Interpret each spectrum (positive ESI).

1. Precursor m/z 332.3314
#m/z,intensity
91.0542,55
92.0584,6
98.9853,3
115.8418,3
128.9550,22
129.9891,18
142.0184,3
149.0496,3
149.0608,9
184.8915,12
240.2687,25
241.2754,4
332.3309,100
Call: [M]+ of C23H42N; probably Benzyl-dimethyl-tetradecylammonium, CCCCCCCCCCCCCC[N+](C)(C)Cc1ccccc1 or a near isomer. Class: Benzene and substituted derivatives. RT 5.1 min.
Possible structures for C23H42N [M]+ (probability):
  Benzyl-dimethyl-tetradecylammonium, CCCCCCCCCCCCCC[N+](C)(C)Cc1ccccc1 (87%)
  other (13%)
Peak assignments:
  m/z 332.3309 C23H42N+ precursor
  m/z 240.2687 C16H34N+ (loss of C7H8)
  m/z 91.0542 C7H7+

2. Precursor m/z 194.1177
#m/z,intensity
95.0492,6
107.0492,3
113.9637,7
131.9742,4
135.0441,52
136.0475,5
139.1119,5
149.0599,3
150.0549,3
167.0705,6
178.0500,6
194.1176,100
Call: Best ion formula, uncertain: C11H16NO2+. RT 5.1 min.
Peak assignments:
  m/z 194.1176 C11H16NO2+ precursor
  m/z 150.0549 C8H8NO2+ (loss of C3H8)
  m/z 149.0599 C9H9O2+ (loss of C2H7N)
  m/z 139.1119 C9H15O+ (loss of C2HNO)
  m/z 135.0441 C8H7O2+ (loss of C3H9N)
  m/z 107.0492 C7H7O+ (loss of C4H9NO)
  m/z 95.0492 C6H7O+ (loss of C5H9NO)

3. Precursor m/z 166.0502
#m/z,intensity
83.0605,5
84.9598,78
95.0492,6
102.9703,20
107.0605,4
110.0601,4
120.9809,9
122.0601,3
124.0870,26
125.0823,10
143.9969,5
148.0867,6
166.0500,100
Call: Composition C8H8NO3+; not identified further. This scan alone may not settle the call. Some main peaks are unassigned, so the spectrum may be mixed. RT 5.1 min.

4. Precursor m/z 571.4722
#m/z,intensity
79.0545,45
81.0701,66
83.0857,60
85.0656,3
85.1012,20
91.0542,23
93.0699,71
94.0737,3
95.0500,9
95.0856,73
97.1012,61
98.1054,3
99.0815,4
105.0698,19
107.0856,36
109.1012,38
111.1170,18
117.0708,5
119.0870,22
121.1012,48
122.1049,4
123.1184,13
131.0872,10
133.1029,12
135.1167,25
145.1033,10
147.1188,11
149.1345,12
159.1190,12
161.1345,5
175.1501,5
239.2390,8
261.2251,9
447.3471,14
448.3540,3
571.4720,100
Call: Best ion formula, uncertain: C37H63O4+. RT 5.1 min.
Peak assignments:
  m/z 571.4720 C37H63O4+ precursor
  m/z 447.3471 C28H47O4+
  m/z 135.1167 C10H15+
  m/z 121.1012 C9H13+
  m/z 117.0708 C9H9+
  m/z 111.1170 C8H15+
  m/z 109.1012 C8H13+
  m/z 107.0856 C8H11+
  m/z 105.0698 C8H9+
  m/z 97.1012 C7H13+
  m/z 95.0856 C7H11+
  m/z 95.0500 C6H7O+
  m/z 93.0699 C7H9+
  m/z 91.0542 C7H7+
  m/z 85.1012 C6H13+
  m/z 85.0656 C5H9O+
  m/z 83.0857 C6H11+
  m/z 81.0701 C6H9+
  m/z 79.0545 C6H7+

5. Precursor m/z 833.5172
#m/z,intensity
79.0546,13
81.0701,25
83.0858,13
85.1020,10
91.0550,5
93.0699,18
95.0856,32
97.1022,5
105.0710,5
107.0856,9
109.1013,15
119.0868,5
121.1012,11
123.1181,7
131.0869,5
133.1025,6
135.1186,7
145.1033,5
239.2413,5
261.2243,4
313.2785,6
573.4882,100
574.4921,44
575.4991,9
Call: A weak lead: PI 34:3, C43H77O13P, [M+H]+. RT 5.2 min.
Peak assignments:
  m/z 573.4882 C37H65O4+
  m/z 121.1012 C9H13+
  m/z 109.1013 C8H13+
  m/z 107.0856 C8H11+
  m/z 95.0856 C7H11+
  m/z 93.0699 C7H9+
  m/z 91.0550 C7H7+
  m/z 85.1020 C6H13+
  m/z 83.0858 C6H11+
  m/z 81.0701 C6H9+
  m/z 79.0546 C6H7+

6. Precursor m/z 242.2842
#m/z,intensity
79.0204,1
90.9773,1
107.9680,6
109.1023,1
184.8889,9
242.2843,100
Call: Composition C16H36N+; not identified further. RT 5.2 min.

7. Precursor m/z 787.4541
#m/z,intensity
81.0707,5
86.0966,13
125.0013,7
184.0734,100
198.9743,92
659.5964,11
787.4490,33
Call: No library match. No confident formula. Small ions: 86.0966 C5H12N+, 81.0707 C6H9+. RT 5.2 min.

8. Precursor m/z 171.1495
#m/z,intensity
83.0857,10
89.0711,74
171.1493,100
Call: Ion C9H19N2O+, likely [M+H]+ of C9H18N2O; structure open. RT 5.2 min.
Possible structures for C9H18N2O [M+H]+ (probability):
  3-Cyclohexyl-1,1-dimethylurea, CN(C)C(=O)NC1CCCCC1 (19%)
  1-Cyclohexyl-3-ethylurea, CCNC(=O)NC1CCCCC1 (5%)
  other (76%)
Peak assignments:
  m/z 171.1493 C9H19N2O+ precursor
  m/z 89.0711 C3H9N2O+ (loss of C6H10)
  m/z 83.0857 C6H11+ (loss of C3H8N2O)

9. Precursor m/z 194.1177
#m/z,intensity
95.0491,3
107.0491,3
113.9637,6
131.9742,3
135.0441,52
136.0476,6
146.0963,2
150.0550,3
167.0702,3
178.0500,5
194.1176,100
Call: Best ion formula, uncertain: C11H16NO2+. RT 5.2 min.
Peak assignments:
  m/z 194.1176 C11H16NO2+ precursor
  m/z 150.0550 C8H8NO2+ (loss of C3H8)
  m/z 146.0963 C10H12N+ (loss of CH4O2)
  m/z 135.0441 C8H7O2+ (loss of C3H9N)
  m/z 107.0491 C7H7O+ (loss of C4H9NO)
  m/z 95.0491 C6H7O+ (loss of C5H9NO)

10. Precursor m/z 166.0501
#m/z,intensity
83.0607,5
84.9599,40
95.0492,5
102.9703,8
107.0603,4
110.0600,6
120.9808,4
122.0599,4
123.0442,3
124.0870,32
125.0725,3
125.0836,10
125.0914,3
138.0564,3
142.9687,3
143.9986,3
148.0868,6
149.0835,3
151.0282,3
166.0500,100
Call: Composition C8H8NO3+; not identified further. This scan alone may not settle the call. RT 5.2 min.

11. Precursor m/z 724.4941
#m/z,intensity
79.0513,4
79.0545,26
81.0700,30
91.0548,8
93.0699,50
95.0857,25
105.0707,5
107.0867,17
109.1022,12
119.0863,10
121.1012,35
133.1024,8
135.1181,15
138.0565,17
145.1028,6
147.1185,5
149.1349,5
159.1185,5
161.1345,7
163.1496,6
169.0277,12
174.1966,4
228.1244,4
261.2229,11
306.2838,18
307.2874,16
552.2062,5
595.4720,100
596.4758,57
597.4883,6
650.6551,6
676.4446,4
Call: Best ion formula, uncertain: C40H71NO8P+. RT 5.2 min.
Peak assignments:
  m/z 597.4883 C39H65O4+
  m/z 261.2229 C18H29O+
  m/z 228.1244 C11H18NO4+
  m/z 121.1012 C9H13+
  m/z 119.0863 C9H11+
  m/z 109.1022 C8H13+
  m/z 105.0707 C8H9+
  m/z 95.0857 C7H11+
  m/z 93.0699 C7H9+
  m/z 91.0548 C7H7+
  m/z 81.0700 C6H9+
  m/z 79.0545 C6H7+

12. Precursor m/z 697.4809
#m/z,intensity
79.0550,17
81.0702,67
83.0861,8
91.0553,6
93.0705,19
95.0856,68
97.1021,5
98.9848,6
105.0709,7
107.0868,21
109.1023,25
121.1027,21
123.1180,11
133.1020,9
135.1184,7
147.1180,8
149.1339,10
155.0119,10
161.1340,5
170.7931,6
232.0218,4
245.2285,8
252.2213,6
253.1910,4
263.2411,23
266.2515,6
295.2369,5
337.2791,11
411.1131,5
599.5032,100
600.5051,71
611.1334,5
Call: A weak lead: PA 36:4, C39H69O8P, [M+H]+. RT 5.2 min.
Peak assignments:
  m/z 599.5032 C39H67O4+ (loss of H3PO4)
  m/z 133.1020 C10H13+
  m/z 105.0709 C8H9+
  m/z 98.9848 H4O4P+
  m/z 97.1021 C7H13+
  m/z 95.0856 C7H11+
  m/z 93.0705 C7H9+
  m/z 91.0553 C7H7+
  m/z 83.0861 C6H11+
  m/z 81.0702 C6H9+
  m/z 79.0550 C6H7+

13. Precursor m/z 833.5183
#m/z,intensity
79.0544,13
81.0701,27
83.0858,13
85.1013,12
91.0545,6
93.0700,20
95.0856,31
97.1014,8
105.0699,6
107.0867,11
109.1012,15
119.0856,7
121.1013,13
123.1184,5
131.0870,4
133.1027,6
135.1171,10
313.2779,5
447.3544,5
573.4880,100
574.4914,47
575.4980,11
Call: A weak lead: PI 34:3, C43H77O13P, [M+H]+. RT 5.3 min.
Peak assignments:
  m/z 573.4880 C37H65O4+
  m/z 135.1171 C10H15+
  m/z 121.1013 C9H13+
  m/z 119.0856 C9H11+
  m/z 109.1012 C8H13+
  m/z 105.0699 C8H9+
  m/z 97.1014 C7H13+
  m/z 95.0856 C7H11+
  m/z 93.0700 C7H9+
  m/z 91.0545 C7H7+
  m/z 85.1013 C6H13+
  m/z 83.0858 C6H11+
  m/z 81.0701 C6H9+
  m/z 79.0544 C6H7+

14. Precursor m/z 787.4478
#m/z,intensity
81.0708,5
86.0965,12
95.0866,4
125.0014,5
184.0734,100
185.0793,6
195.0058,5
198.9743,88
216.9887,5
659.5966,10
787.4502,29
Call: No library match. No confident formula. Small ions: 86.0965 C5H12N+, 81.0708 C6H9+. RT 5.3 min.

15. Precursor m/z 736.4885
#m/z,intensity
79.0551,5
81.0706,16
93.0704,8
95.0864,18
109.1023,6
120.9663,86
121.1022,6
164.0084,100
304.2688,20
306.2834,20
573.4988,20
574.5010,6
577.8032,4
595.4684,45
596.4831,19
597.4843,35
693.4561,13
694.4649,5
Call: Ion C39H72NNaO8P+, likely [M+Na]+ of C39H72NO8P; structure open. Class: Glycerophospholipids. RT 5.3 min.
Peak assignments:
  m/z 595.4684 C37H64NaO4+
  m/z 573.4988 C34H70O4P+
  m/z 164.0084 C2H8NNaO4P+
  m/z 121.1022 C9H13+
  m/z 95.0864 C7H11+
  m/z 93.0704 C7H9+
  m/z 81.0706 C6H9+
  m/z 79.0551 C6H7+

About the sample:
Sample origin: Zea mays with Bacillus subtilis
Instrument: Q-Exactive
Preparation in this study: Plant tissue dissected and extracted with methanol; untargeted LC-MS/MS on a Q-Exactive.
Extract: methanol
Treatment: Bacillus subtilis inoculation
Material: corn plant tissue
Dataset: Corn-Bacillus Interaction V
Repository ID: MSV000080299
